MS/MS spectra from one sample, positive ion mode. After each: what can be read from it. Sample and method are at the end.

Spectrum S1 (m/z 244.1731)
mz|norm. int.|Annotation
244.171|1.000|precursor
242.150|0.034|
186.056|0.025|
185.081|0.045|
184.076|0.048|
175.064|0.035|
173.086|0.018|
172.077|0.128|C11H10NO+ loss of C5H12
160.075|0.062|C10H10NO+ loss of C6H12
159.067|0.332|
158.062|0.032|C10H8NO+ loss of C6H14
Tentative composition C16H22NO+. This scan alone may not settle the call. (p = 0.68). Observed at 3.9 min.
Chance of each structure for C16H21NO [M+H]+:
HHQ, CCCCCCCc1cc(=O)c2ccccc2[nH]1 10%
2-(5-methylhexyl)-1H-quinolin-4-one, CC(C)CCCCc1cc(=O)c2ccccc2[nH]1 4%
not listed 86%

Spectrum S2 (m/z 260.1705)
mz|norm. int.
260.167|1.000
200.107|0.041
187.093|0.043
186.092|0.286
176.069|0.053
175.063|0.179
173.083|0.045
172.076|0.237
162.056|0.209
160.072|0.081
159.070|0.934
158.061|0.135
Likely calcium adduct ion: CaC15H26N+. (p = 0.70). Observed at 3.9 min.

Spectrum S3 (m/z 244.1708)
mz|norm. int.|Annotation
244.168|1.000|precursor
242.156|0.091|
238.024|0.038|
202.076|0.049|
198.091|0.041|
186.056|0.091|
185.079|0.064|
184.075|0.088|
175.058|0.095|
172.988|0.041|
172.072|0.103|
168.077|0.044|
160.074|0.122|C10H10NO+ (*Cc1cc(=O)c2ccccc2[nH]1)
159.067|0.543|
147.077|0.031|
144.047|0.044|
143.963|0.044|
131.051|0.038|
130.068|0.033|
121.070|0.044|
Likely HHQ, CCCCCCCc1cc(=O)c2ccccc2[nH]1 (C16H21NO, [M+H]+). Class: Quinolines and derivatives. This scan alone may not settle the call. (p = 0.77). Observed at 4.0 min.
Chance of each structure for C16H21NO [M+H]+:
HHQ, CCCCCCCc1cc(=O)c2ccccc2[nH]1 77%
not listed 23%

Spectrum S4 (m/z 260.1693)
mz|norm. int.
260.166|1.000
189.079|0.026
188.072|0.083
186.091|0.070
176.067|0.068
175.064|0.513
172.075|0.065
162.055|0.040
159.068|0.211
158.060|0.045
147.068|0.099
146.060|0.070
Likely calcium adduct ion: CaC15H26N+. (p = 0.82). Observed at 4.1 min.

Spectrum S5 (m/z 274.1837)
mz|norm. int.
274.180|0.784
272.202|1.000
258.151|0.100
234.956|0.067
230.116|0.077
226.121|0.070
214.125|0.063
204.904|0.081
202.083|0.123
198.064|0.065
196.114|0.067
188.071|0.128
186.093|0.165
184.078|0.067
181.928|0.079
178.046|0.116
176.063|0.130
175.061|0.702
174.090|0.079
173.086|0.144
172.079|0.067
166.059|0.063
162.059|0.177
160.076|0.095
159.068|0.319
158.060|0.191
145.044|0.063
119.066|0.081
Tentative composition C17H24NO2+. This scan alone may not settle the call. Observed at 4.0 min.

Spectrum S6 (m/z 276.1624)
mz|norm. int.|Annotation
276.166|0.247|
274.180|0.900|
273.198|0.098|
258.143|0.077|
256.166|0.045|
247.187|0.043|
230.135|0.045|
216.104|0.134|C13H14NO2+ loss of C3H8O
202.081|0.070|
201.099|0.043|
200.077|0.041|
189.075|0.207|
188.074|0.181|
186.091|0.153|C12H12NO+ loss of C4H10O2
180.084|0.070|
176.064|0.198|
175.064|1.000|
174.061|0.043|
173.088|0.122|
162.052|0.117|
160.049|0.068|
159.069|0.343|
147.073|0.115|
146.063|0.066|
144.047|0.056|
125.015|0.056|
C16H22NO3+; most likely C16H21NO3 as [M+H]+. No structure assigned. Class: Quinolines and derivatives. (p = 0.90). Observed at 4.0 min.
Chance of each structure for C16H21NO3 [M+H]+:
2-heptyl-1,3-dihydroxyquinolin-4-one, CCCCCCCc1c(O)c(=O)c2ccccc2n1O 10%
3-hydroxy-2-(7-hydroxyheptyl)-1H-quinolin-4-one, OCCCCCCCc1nc2ccccc2c(O)c1O (in silico) 9%
O=c1cc(CCCCCCCO)[nH]c2c(O)cccc12 (in silico) 3%
not listed 78%

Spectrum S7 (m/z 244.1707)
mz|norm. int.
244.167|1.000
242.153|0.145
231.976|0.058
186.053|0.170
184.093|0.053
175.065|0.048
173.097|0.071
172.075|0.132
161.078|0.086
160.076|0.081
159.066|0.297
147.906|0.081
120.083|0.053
Likely HHQ, CCCCCCCc1cc(=O)c2ccccc2[nH]1 (C16H21NO, [M+H]+). Observed at 4.1 min.

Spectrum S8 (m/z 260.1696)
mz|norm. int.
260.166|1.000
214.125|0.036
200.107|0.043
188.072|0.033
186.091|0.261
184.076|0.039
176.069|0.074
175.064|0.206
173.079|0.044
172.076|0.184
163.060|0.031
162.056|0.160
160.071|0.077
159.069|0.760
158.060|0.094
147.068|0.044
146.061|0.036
Likely calcium adduct ion: CaC15H26N+. (p = 0.70). Observed at 3.9 min.

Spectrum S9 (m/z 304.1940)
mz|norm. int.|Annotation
304.195|0.186|
302.168|0.040|
287.185|0.237|
286.182|1.000|C18H24NO2+ loss of H2O
229.140|0.040|
212.109|0.080|
198.096|0.058|
188.070|0.073|C11H10NO2+
185.084|0.056|
184.072|0.241|
176.069|0.148|C10H10NO2+
175.065|0.056|
174.078|0.086|
162.055|0.071|C9H8NO2+
160.074|0.067|C10H10NO+
159.068|0.129|
158.061|0.099|C10H8NO+
146.060|0.043|C9H8NO+
131.051|0.051|
Tentative composition C18H26NO3+. This scan alone may not settle the call. (p = 0.78). Observed at 3.9 min.

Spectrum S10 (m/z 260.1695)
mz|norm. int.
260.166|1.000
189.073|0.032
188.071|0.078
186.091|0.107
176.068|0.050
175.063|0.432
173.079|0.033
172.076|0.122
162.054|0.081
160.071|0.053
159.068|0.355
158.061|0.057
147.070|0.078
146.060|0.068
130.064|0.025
Likely calcium adduct ion: CaC15H26N+. (p = 0.70). Observed at 4.0 min.

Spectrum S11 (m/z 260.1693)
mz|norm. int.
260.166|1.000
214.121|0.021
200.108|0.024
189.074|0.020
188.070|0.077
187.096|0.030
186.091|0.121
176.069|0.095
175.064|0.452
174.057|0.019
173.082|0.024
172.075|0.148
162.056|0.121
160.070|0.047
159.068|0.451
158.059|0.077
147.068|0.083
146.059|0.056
Likely calcium adduct ion: CaC15H26N+. (p = 0.70). Observed at 4.0 min.

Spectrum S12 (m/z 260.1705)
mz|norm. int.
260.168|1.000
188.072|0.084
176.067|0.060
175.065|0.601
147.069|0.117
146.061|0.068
Likely calcium adduct ion: CaC15H26N+. This scan alone may not settle the call. (p = 0.81). Observed at 4.1 min.

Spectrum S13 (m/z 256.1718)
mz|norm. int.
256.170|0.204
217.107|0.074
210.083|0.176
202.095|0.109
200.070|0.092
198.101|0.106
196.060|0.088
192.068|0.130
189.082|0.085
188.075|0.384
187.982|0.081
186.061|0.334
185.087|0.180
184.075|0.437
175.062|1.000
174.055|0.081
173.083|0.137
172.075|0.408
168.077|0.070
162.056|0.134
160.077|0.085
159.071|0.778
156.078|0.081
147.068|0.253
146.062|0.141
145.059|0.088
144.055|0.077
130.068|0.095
Likely calcium adduct ion: CaC13H28O2+. (p = 0.65). Observed at 4.1 min.

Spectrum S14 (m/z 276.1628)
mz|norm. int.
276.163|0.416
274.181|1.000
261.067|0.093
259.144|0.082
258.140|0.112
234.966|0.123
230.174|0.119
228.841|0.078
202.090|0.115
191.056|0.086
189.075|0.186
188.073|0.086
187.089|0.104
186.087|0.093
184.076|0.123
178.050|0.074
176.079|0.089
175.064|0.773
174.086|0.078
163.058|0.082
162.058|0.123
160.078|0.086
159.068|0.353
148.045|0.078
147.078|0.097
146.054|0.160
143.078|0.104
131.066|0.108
Tentative composition C16H22NO3+. This scan alone may not settle the call. Much of the strong signal is not assigned to this ion. Observed at 3.9 min.

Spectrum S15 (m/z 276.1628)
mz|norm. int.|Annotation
276.161|0.451|precursor
274.182|1.000|
273.205|0.055|
258.150|0.070|C16H20NO2+ loss of H2O
230.123|0.042|
202.088|0.169|C12H12NO2+ loss of C4H10O
200.110|0.073|
189.078|0.141|
188.072|0.091|C11H10NO2+ loss of C5H12O
187.104|0.090|
186.092|0.162|C12H12NO+ loss of C4H10O2
178.051|0.091|C9H8NO3+ loss of C7H14
176.064|0.169|
175.062|0.757|
174.054|0.042|C10H8NO2+
172.078|0.180|
162.055|0.238|C9H8NO2+
161.073|0.075|
160.050|0.114|
159.070|0.602|
158.064|0.084|
156.081|0.045|C11H10N+
147.068|0.239|
146.056|0.089|
132.021|0.046|
116.032|0.051|
104.016|0.051|
96.086|0.046|
C16H22NO3+; most likely C16H21NO3 as [M+H]+. No structure assigned. This scan alone may not settle the call. (p = 0.73). Observed at 4.1 min.
Chance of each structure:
2-heptyl-1,3-dihydroxyquinolin-4-one, CCCCCCCc1c(O)c(=O)c2ccccc2n1O as [M+H]+ 10%
1-hydroxy-2-(7-hydroxyheptyl)quinolin-1-ium-4-ol, OCCCCCCCc1cc(O)c2ccccc2[n+]1O as [M+H]+ 8%
3-hydroxy-2-(7-hydroxyheptyl)-1H-quinolin-4-one, OCCCCCCCc1nc2ccccc2c(O)c1O as [M+H]+ (in silico) 8%
not listed 74%

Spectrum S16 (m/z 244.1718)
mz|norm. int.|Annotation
244.170|1.000|precursor
242.159|0.047|
202.085|0.032|
201.072|0.026|
187.062|0.026|
186.077|0.026|
185.080|0.057|
184.074|0.067|
183.065|0.028|
179.059|0.022|
174.079|0.065|
173.082|0.055|
172.078|0.135|
169.103|0.043|C13H13+ loss of C3H9NO
168.085|0.024|
160.062|0.044|
159.067|0.449|
158.053|0.057|
134.060|0.029|C8H8NO+
132.078|0.036|
120.083|0.042|
C16H22NO+; most likely C16H21NO as [M+H]+. No structure assigned. (p = 0.80). Observed at 4.0 min.
Chance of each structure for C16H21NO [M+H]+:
HHQ, CCCCCCCc1cc(=O)c2ccccc2[nH]1 10%
not listed 90%

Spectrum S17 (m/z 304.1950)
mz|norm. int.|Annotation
302.175|0.137|
287.183|0.254|
286.182|1.000|C18H24NO2+ loss of H2O
248.985|0.062|
244.170|0.093|C16H22NO+ loss of C2H4O2
241.954|0.070|
229.053|0.057|
228.109|0.062|
212.102|0.070|
198.092|0.267|
188.072|0.132|C11H10NO2+
185.077|0.086|
184.077|0.199|
177.163|0.054|C13H21+
176.072|0.145|C10H10NO2+
175.073|0.075|
174.088|0.062|
173.087|0.070|
168.077|0.075|
163.050|0.065|
162.058|0.168|
161.046|0.078|
160.068|0.078|
159.068|0.212|
146.061|0.223|C9H8NO+
145.059|0.054|
144.040|0.062|
112.057|0.062|
Tentative composition C18H26NO3+. This scan alone may not settle the call. (p = 0.80). Observed at 3.8 min.

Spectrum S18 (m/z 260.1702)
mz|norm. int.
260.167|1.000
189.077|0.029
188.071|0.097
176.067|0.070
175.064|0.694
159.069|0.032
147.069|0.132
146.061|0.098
Likely calcium adduct ion: CaC15H26N+. This scan alone may not settle the call. (p = 0.74). Observed at 4.2 min.

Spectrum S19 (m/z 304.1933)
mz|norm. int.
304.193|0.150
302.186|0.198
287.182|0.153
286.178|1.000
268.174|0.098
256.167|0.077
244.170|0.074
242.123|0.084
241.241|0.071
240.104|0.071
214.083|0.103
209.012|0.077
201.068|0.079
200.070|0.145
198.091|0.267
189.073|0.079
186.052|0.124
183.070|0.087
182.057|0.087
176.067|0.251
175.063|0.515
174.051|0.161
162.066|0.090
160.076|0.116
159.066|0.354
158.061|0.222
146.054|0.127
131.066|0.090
Tentative composition C18H26NO3+. Observed at 4.0 min.

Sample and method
Species: Pseudomonas aeruginosa
Acquired on: microTOF LC
Sample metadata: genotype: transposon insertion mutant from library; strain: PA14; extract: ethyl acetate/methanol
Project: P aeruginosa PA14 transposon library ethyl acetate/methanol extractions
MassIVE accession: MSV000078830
